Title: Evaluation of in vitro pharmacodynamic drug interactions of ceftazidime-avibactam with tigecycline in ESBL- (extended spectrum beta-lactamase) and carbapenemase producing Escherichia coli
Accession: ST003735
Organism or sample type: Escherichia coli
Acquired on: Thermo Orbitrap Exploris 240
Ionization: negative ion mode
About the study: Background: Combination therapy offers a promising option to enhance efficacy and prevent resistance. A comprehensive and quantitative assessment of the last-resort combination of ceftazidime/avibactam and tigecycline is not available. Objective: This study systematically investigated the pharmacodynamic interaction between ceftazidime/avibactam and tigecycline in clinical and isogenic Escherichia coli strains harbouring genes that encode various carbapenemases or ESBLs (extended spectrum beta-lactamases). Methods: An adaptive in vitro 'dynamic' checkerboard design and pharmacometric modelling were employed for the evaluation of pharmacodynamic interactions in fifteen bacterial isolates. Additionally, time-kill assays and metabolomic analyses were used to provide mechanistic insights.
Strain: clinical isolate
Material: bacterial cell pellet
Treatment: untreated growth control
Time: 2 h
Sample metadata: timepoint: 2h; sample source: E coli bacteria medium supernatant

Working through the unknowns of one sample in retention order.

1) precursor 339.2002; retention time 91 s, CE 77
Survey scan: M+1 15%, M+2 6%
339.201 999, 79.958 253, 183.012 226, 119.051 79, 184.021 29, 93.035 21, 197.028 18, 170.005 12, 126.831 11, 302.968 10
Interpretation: Reads as calcium adduct ion (CaC13H35N2O3S-).

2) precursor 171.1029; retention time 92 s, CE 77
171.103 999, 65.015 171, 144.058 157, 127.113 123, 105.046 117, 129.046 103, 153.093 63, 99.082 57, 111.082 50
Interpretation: Tentative composition C9H15O3-. The spectrum may be mixed.

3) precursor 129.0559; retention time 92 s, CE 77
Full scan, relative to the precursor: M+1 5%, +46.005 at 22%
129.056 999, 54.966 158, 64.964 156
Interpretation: Ion formula C6H9O3-; adduct and structure open. Possibly formed in the source.

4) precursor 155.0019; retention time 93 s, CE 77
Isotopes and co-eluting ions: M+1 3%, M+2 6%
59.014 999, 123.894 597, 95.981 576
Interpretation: Tentative composition C3H7O5S-.

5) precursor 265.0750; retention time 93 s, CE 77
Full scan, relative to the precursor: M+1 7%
96.960 999 HO4S- (loss of C10H16O2), 59.014 448 C2H3O2-, 79.957 283, 78.959 60, 95.953 41, 85.030 35, 67.896 29
Interpretation: Tentative composition C10H17O6S-.

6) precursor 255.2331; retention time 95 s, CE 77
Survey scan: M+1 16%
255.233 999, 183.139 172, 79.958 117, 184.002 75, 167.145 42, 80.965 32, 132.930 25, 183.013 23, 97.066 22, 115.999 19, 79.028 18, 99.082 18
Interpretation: Ion formula C16H31O2-; adduct and structure open. Possibly formed in the source.

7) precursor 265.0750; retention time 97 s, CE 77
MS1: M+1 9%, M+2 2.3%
59.014 999 C2H3O2-, 96.960 131 HO4S- (loss of C10H16O2), 85.030 69 C4H5O2- (loss of C6H12O4S), 159.019 31, 261.875 31, 93.949 29
Interpretation: Ion C10H17O6S-, likely [M-H]- of C10H18O6S; structure open. This scan alone may not settle the call.

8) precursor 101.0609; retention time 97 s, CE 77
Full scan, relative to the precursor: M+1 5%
101.061 999 C5H9O2- (precursor), 73.030 461 C3H5O2- (loss of C2H4), 59.014 280 C2H3O2- (loss of C3H6), 41.003 42 C2HO- (loss of C3H8O)
Interpretation: Ion C5H9O2-, likely [M-H]- of C5H10O2; structure open.
Ranked candidates for C5H10O2 [M-H]-: 2-methylcyclobutane-1,1-diol, CC1CCC1(O)O (16%) | Ethyl propionate, CCOC(=O)CC (3%) | not listed (81%)

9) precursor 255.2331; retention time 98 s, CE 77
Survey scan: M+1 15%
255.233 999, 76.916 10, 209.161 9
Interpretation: Ion formula C16H31O2-; adduct and structure open. This scan alone may not settle the call.

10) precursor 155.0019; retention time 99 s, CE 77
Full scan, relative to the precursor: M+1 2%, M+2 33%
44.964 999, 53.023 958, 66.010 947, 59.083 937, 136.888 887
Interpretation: Tentative composition C3H7O5S-. This scan alone may not settle the call. Much of the strong signal is not assigned to this ion.

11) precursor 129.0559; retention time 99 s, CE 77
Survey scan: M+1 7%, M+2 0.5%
129.056 999 C6H9O3- (precursor), 73.030 328 C3H5O2- (loss of C3H4O), 111.009 134, 59.014 113 C2H3O2- (loss of C4H6O), 83.015 55 C4H3O2- (loss of C2H6O), 101.025 51 C4H5O3- (loss of C2H4)
Interpretation: Ion C6H9O3-, likely [M-H]- of C6H10O3; structure open.
Ranked candidates for C6H10O3 [M-H]-: Propionic anhydride, CCC(=O)OC(=O)CC (17%) | 3-oxopropyl propanoate, CCC(=O)OCCC=O (4%) | not listed (79%)

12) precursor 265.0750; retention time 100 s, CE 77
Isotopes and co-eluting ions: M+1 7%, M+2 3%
59.014 999 C2H3O2-, 96.960 303 HO4S- (loss of C10H16O2), 79.958 110, 85.029 68 C4H5O2- (loss of C6H12O4S), 188.877 53, 178.942 49
Interpretation: Ion C10H17O6S-, likely [M-H]- of C10H18O6S; structure open. This scan alone may not settle the call.

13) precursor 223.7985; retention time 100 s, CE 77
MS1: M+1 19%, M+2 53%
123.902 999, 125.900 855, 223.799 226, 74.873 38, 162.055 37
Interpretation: Likely inorganic or metal-containing ion. This scan alone may not settle the call.

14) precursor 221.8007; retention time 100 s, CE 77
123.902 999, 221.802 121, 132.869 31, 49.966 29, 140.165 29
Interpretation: Likely inorganic or metal-containing ion.

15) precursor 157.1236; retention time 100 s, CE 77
157.124 999 C9H17O2- (precursor), 59.014 518 C2H3O2- (loss of C7H14), 130.042 149, 91.866 103, 80.910 94
Interpretation: Ion C9H17O2-, likely [M-H]- of C9H18O2; structure open. The spectrum may be mixed.
Ranked candidates for C9H18O2 [M-H]-: Heptyl acetate, CCCCCCCOC(C)=O (29%) | not listed (71%)
